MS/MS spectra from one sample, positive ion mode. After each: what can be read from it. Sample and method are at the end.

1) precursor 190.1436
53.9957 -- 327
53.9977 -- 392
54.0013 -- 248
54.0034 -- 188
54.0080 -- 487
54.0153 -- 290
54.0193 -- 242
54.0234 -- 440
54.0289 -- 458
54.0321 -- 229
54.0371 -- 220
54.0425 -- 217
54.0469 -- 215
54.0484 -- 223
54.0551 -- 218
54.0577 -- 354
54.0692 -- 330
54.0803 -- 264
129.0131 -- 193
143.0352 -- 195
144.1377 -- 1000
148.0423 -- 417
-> Precursor loses CH2O2 to 144.1377. C9H20NO3+; most likely C9H19NO3 as [M+H]+. No structure assigned. Much of the strong signal is not assigned to this ion. tR 2.0 min.

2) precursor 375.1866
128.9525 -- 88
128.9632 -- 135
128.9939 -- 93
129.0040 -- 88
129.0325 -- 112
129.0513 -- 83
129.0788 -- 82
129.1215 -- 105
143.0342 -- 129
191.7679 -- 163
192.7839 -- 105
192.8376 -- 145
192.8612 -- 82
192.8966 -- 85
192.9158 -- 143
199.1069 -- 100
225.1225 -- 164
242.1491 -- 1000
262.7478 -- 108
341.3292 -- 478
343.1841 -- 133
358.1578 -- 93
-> Best ion formula, uncertain: C15H27N4O7+. Much of the strong signal is not assigned to this ion. tR 1.6 min.

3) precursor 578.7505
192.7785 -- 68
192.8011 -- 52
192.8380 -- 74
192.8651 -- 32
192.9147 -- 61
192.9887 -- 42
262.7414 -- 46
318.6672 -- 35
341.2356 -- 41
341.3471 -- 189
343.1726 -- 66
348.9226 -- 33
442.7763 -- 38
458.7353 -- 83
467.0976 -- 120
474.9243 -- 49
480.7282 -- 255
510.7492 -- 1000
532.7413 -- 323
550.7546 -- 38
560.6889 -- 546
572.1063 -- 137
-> Reads as inorganic or metal-containing ion. tR 0.9 min.

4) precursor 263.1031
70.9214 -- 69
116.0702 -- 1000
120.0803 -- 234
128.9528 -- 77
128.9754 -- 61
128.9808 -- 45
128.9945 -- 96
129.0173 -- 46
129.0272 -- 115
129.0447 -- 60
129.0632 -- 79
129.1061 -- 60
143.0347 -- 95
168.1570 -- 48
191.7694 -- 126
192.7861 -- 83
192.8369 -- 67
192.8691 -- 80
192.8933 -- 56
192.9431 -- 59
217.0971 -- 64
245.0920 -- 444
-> Precursor loses H2O to 245.0920. C13H15N2O4+; most likely C13H14N2O4 as [M+H]+. No structure assigned. A better scan would help confirm this. tR 4.5 min.

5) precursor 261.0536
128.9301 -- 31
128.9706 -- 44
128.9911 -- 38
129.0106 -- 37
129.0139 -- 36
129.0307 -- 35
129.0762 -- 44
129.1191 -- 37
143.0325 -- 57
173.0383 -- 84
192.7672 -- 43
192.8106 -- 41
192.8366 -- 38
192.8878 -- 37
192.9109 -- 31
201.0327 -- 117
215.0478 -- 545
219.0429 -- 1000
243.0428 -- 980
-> Precursor loses H2O to 243.0428, C2H2O to 219.0429, CH2O2 to 215.0478, C2H4O2 to 201.0327. C9H13N2O5S+; most likely C9H12N2O5S as [M+H]+. No structure assigned. tR 1.7 min.

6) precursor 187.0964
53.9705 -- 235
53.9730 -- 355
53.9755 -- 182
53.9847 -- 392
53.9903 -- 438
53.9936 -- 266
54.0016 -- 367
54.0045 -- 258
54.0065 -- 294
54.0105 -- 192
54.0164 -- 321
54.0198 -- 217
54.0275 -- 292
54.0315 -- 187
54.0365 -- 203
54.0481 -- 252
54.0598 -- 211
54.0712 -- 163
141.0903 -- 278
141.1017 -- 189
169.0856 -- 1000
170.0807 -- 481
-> Precursor loses H2O to 169.0856, CH2O2 to 141.0903. C9H15O4+; most likely C9H14O4 as [M+H]+. No structure assigned. Much of the strong signal is not assigned to this ion. tR 5.4 min.

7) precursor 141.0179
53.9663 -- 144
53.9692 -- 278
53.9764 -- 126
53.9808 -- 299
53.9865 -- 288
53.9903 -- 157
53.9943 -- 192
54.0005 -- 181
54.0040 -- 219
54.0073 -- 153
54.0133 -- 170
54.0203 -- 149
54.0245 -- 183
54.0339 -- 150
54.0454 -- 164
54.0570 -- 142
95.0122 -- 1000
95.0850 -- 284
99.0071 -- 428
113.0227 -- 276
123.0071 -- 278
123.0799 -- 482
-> Precursor loses H2O to 123.0071, CO to 113.0227, C2H2O to 99.0071, CH2O2 to 95.0122. Composition C6H5O4+; not identified further. Much of the strong signal is not assigned to this ion. tR 5.7 min.

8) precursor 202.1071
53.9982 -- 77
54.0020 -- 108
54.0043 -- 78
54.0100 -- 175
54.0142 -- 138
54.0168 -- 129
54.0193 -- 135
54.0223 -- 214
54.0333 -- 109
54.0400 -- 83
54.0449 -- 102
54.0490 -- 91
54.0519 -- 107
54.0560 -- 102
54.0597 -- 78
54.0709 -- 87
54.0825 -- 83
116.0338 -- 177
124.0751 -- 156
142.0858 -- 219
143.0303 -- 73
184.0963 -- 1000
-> Precursor loses H2O to 184.0963, C2H4O2 to 142.0858. Composition C9H16NO4+; not identified further. tR 2.6 min.
Possible structures for C9H17NO5 [M+H-H2O]+ (probability): pantothenic acid, CC(C)(CO)C(O)C(=O)NCCC(=O)O (0.30); none of these (0.70)

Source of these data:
Sample origin: Homo sapiens
MS platform: LTQ Orbitrap
Time: 48 h
Treatment: bilberry (Vaccinium myrtillus) supplement
Material: urine
Method: positive ionization, DDA, LTQ Orbitrap
Title: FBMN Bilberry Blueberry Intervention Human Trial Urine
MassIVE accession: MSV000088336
